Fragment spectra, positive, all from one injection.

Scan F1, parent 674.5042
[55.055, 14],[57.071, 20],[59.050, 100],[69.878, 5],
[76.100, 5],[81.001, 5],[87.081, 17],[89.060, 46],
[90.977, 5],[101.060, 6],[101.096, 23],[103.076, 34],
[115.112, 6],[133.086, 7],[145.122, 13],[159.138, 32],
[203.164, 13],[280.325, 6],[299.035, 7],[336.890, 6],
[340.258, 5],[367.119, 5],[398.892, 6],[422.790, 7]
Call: C33H72NO12+; most likely C33H68O12 as [M+NH4]+. No structure assigned. RT 302 s.
Peak formulas, by exact mass: 55.055 = C4H7+; 57.071 = C4H9+; 59.050 = C3H7O+; 87.081 = C5H11O+; 89.060 = C4H9O2+; 101.060 = C5H9O2+; 101.096 = C6H13O+; 103.076 = C5H11O2+; 115.112 = C7H15O+; 133.086 = C6H13O3+; 145.122 = C8H17O2+; 159.138 = C9H19O2+; 203.164 = C11H23O3+

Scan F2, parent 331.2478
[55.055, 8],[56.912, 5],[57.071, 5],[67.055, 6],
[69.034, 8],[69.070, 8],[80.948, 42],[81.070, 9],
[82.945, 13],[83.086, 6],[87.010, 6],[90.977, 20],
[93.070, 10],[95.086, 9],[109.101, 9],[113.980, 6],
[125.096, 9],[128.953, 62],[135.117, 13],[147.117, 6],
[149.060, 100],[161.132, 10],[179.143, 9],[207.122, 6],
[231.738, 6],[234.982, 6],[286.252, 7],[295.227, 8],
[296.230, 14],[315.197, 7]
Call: C18H35O5+; most likely C18H34O5 as [M+H]+. No structure assigned. Much of the strong signal is not assigned to this ion. RT 304 s.

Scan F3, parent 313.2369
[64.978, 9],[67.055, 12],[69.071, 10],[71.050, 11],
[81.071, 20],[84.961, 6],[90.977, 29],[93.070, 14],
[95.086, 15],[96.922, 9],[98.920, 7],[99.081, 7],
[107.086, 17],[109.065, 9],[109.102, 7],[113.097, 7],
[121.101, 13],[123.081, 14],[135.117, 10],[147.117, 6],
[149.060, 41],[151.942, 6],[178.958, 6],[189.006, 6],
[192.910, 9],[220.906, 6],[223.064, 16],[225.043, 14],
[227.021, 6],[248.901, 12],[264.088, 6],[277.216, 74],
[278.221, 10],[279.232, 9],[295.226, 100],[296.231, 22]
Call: A weak lead: FA 18:2;O2, C18H32O4, [M+H]+. RT 301 s.
Peak formulas, by exact mass: 67.055 = C5H7+; 69.071 = C5H9+; 71.050 = C4H7O+; 81.071 = C6H9+; 93.070 = C7H9+; 95.086 = C7H11+; 99.081 = C6H11O+; 107.086 = C8H11+; 109.065 = C7H9O+; 109.102 = C8H13+; 113.097 = C7H13O+; 121.101 = C9H13+; 123.081 = C8H11O+; 135.117 = C10H15+; 147.117 = C11H15+; 149.060 = C9H9O2+; 277.216 = C18H29O2+ (loss of 2 H2O); 295.226 = C18H31O3+ (loss of H2O)

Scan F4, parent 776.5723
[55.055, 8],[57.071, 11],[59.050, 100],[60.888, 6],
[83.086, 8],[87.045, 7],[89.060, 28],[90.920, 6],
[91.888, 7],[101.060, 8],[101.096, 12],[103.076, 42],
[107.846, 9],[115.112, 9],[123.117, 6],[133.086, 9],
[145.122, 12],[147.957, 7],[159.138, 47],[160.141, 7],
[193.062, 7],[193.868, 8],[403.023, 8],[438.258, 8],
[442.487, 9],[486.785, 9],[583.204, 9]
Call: C38H82NO14+; most likely C38H78O14 as [M+NH4]+. No structure assigned. RT 313 s.
Peak formulas, by exact mass: 55.055 = C4H7+; 57.071 = C4H9+; 59.050 = C3H7O+; 83.086 = C6H11+; 87.045 = C4H7O2+; 89.060 = C4H9O2+; 101.060 = C5H9O2+; 101.096 = C6H13O+; 103.076 = C5H11O2+; 115.112 = C7H15O+; 123.117 = C9H15+; 133.086 = C6H13O3+; 145.122 = C8H17O2+; 159.138 = C9H19O2+

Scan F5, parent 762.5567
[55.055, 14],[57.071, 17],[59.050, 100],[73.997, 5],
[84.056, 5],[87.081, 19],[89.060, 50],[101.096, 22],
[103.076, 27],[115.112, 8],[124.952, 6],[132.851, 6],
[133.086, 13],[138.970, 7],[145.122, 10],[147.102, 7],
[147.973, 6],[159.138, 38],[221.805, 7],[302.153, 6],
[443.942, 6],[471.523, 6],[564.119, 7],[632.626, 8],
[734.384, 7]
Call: Tentative composition C37H80NO14+. Class: Organooxygen compounds. RT 297 s.
Peak formulas, by exact mass: 55.055 = C4H7+; 57.071 = C4H9+; 59.050 = C3H7O+; 87.081 = C5H11O+; 89.060 = C4H9O2+; 101.096 = C6H13O+; 103.076 = C5H11O2+; 115.112 = C7H15O+; 133.086 = C6H13O3+; 145.122 = C8H17O2+; 147.102 = C7H15O3+; 159.138 = C9H19O2+; 302.153 = C21H20NO+

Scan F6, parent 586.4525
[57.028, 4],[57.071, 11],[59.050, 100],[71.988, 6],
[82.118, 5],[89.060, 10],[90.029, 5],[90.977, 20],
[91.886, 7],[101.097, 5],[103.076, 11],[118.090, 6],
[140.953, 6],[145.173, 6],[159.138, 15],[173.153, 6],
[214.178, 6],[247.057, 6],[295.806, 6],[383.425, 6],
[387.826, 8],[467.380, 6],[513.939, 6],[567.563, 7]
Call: C29H64NO10+; most likely C29H60O10 as [M+NH4]+. No structure assigned. Class: Organooxygen compounds. A better scan would help confirm this. RT 311 s.
Peak formulas, by exact mass: 57.071 = C4H9+; 59.050 = C3H7O+; 89.060 = C4H9O2+; 101.097 = C6H13O+; 103.076 = C5H11O2+; 159.138 = C9H19O2+; 173.153 = C10H21O2+; 383.425 = C26H55O+

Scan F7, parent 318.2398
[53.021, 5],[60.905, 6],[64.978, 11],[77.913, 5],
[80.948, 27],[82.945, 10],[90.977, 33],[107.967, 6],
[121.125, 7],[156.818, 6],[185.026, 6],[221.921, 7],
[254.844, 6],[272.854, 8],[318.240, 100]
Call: Composition C18H33NNaO2+; not identified further. Another ion of the same compound would help confirm this. RT 314 s.

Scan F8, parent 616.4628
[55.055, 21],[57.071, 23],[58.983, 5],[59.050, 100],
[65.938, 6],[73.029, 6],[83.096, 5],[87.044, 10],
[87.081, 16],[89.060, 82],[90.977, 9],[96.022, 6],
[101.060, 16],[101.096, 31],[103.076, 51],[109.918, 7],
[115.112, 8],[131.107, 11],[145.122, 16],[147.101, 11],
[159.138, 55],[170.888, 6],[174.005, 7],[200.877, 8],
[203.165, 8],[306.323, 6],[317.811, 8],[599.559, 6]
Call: [M+NH4]+ of C30H62O11; a weak lead is CCCCCCCCCCOCCOCCOCCOCCOCCOCCOCCOCCOCCOCCO or something close to it. Class: Organooxygen compounds. RT 288 s.
Peak formulas, by exact mass: 55.055 = C4H7+; 57.071 = C4H9+; 59.050 = C3H7O+; 73.029 = C3H5O2+; 87.044 = C4H7O2+; 87.081 = C5H11O+; 89.060 = C4H9O2+; 101.060 = C5H9O2+; 101.096 = C6H13O+; 103.076 = C5H11O2+; 115.112 = C7H15O+; 131.107 = C7H15O2+; 145.122 = C8H17O2+; 147.101 = C7H15O3+; 159.138 = C9H19O2+; 203.165 = C11H23O3+

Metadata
Sample origin: Homo sapiens
MS platform: Q Exactive
Sample: material: blood plasma
Study: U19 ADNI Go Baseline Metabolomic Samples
Keywords: plasma
